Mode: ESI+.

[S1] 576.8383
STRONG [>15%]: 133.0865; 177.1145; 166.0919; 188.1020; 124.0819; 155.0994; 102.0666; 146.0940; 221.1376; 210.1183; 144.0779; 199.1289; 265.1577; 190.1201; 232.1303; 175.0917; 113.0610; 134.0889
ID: No annotation. Elutes at 4.4 min.

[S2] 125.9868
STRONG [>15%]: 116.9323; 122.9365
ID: Likely inorganic or metal-containing ion. A better scan would help confirm this. Elutes at 4.5 min.

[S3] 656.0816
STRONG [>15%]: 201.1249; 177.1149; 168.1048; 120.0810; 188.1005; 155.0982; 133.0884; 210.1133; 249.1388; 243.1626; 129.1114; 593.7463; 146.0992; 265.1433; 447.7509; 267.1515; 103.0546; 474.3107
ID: Unknown. Elutes at 4.5 min.

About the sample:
Organism or sample type: Homo sapiens
Mass spectrometer: maXis
Preparation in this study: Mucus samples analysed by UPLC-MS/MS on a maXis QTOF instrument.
Material: sinus mucus
Study: CF sinusitis samples
Keywords: cystic fibrosis, sinusitis, sputum
